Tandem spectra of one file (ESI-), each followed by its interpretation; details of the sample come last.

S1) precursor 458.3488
59.0123 / 74
255.2330 / 100 C16H31O2-
255.2597 / 5
-> Best ion formula, uncertain: C25H48NO6-. This scan alone may not settle the call. Confidence 0.80. Elutes at 2.1 min. Collision energy 32.5.

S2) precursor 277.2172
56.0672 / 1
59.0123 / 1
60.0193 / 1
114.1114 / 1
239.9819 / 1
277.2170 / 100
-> Ion formula C18H29O2-; adduct and structure open. This scan alone may not settle the call. Elutes at 2.1 min. Collision energy 32.5.

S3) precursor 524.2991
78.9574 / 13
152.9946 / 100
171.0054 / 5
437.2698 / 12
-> Best ion formula, uncertain: C24H47NO9P-. This ion alone may not settle the call. Elutes at 2.1 min. Collision energy 32.5.

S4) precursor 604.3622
59.0123 / 17
78.9575 / 8
107.9716 / 5
224.0691 / 15 C7H15NO5P-
305.2490 / 100 C20H33O2-
530.3261 / 16 C27H49NO7P- (loss of C3H6O2)
547.0563 / 6
-> Likely formula C28H52NO7P ([M+CH3COO]-, ion C30H55NO9P-). Likely class: Glycerophospholipids. Confidence 0.84. Elutes at 2.1 min. Collision energy 32.5.

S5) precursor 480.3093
78.9574 / 7
224.0689 / 9 C7H15NO5P-
255.2327 / 100 C16H31O2-
480.3088 / 6 C23H47NO7P- precursor
-> Likely formula C23H48NO7P ([M-H]-, ion C23H47NO7P-). Likely class: Glycerophospholipids. Confidence 0.99. Elutes at 2.2 min. Collision energy 32.5.
Structure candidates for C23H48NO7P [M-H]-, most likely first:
CCCCCCCCCCCCCCCC(=O)OCC(O)COP(=O)(O)OCCN(C)C (30%)
not listed (70%)

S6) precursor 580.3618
59.0122 / 10
281.2484 / 100 C18H33O2-
506.3262 / 5
-> A weak lead: LPC 18:1, C26H52NO7P, [M+CH3COO]-. Confidence 0.51. Elutes at 2.2 min. Collision energy 32.5.

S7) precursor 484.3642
59.0123 / 57
281.2486 / 100 C18H33O2-
-> Best ion formula, uncertain: C27H50NO6-. Confidence 0.90. Elutes at 2.2 min. Collision energy 32.5.

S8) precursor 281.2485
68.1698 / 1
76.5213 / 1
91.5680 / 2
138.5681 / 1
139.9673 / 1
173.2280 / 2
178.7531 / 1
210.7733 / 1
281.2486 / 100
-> Best ion formula, uncertain: C18H33O2-. May be an in-source fragment. Elutes at 2.2 min. Collision energy 32.5.

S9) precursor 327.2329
59.0123 / 100
83.0486 / 9
93.0697 / 7
107.0851 / 6
121.1007 / 16
133.1010 / 7
135.1172 / 16 C10H15-
149.1322 / 7
168.0137 / 6
175.1488 / 9 C13H19-
229.1961 / 17 C17H25- (loss of C5H6O2)
249.1857 / 10 C16H25O2- (loss of C6H6)
255.2122 / 8 C19H27- (loss of C3H4O2)
283.2428 / 78 C21H31- (loss of CO2)
327.2330 / 93 C22H31O2- precursor
-> A weak lead: FA 22:6, C22H32O2, [M-H]-. Confidence 0.52. Elutes at 2.2 min. Collision energy 32.5.

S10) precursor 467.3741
57.0497 / 5
69.9134 / 5
82.9255 / 5
85.8750 / 5
133.9471 / 6
138.1170 / 5
138.1302 / 5
263.2383 / 14 C18H31O-
336.6602 / 6
389.2561 / 9
405.3749 / 12
407.2698 / 7
423.3839 / 6 C27H51O3- (loss of CO2)
449.3640 / 52 C28H49O4- (loss of H2O)
467.3740 / 100 C28H51O5- precursor
-> Best ion formula, uncertain: C28H51O5-. This spectrum alone may not be enough to confirm it. Confidence 0.83. Elutes at 2.2 min. Collision energy 32.5.

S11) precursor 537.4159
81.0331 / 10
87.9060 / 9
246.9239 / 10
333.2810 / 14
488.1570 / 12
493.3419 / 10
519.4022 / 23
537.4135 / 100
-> Best ion formula, uncertain: C32H57O6-. This scan alone may not settle the call. Elutes at 2.2 min. Collision energy 32.5.

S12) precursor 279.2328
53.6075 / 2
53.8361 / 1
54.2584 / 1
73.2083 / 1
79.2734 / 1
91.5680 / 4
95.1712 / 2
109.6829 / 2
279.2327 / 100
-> Ion formula C18H31O2-; adduct and structure open. May be an in-source fragment. Elutes at 2.2 min. Collision energy 32.5.

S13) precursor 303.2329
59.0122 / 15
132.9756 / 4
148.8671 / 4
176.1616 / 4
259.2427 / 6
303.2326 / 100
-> Best ion formula, uncertain: C20H31O2-. Elutes at 2.2 min. Collision energy 32.5.

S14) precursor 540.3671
59.0123 / 30
78.9575 / 35
168.0421 / 23 C4H11NO4P-
377.2465 / 14 C19H38O5P-
466.3301 / 100 C23H49NO6P- (loss of C3H6O2)
-> A weak lead: PC O-16:0, C24H52NO6P, [M+CH3COO]-. Confidence 0.61. Elutes at 2.3 min. Collision energy 32.5.

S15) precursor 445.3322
59.0123 / 16
64.0881 / 10
401.3427 / 36 C27H45O2- (loss of CO2)
445.3322 / 100 C28H45O4- precursor
-> Likely formula C28H46O4 ([M-H]-, ion C28H45O4-). Confidence 0.73. Elutes at 2.3 min. Collision energy 32.5.
Structure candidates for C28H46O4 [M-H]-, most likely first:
CC(C)C(C)CCC(C)C1CCC2C3=CCC(CC(=O)O)C(C)(CC(=O)O)C3CCC21C (19%)
CC(C)CCCC(C)C1CCC2C3CC=C4CC(O)CC(OC(=O)O)C4(C)C3CCC12C (6%)
CC(CCC(C)C1CCC2C3CCC4CCCCC4(C)C3CCC12C(=O)O)C(C)C(=O)O (3%)
not listed (72%)

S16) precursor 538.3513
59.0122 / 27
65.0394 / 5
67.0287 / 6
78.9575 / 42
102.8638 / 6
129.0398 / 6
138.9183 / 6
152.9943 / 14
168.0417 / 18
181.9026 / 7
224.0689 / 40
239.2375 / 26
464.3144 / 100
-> Small ions: 168.0417 C6H6N3O3-, 65.0394 C5H5-. Elutes at 2.3 min. Collision energy 32.5.

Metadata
Species: Homo sapiens
Mass spectrometer: Thermo Q Exactive Orbitrap
Clinical group: maple syrup urine disease
Method: reversed-phase C18, negative mode
Material: whole blood
Extract: methanol
Sample metadata: disease state: MSUD; chromatography: Reversed phase; Phenomenex Kinetex C18 (30 x 2.1mm,1.7um)
Title: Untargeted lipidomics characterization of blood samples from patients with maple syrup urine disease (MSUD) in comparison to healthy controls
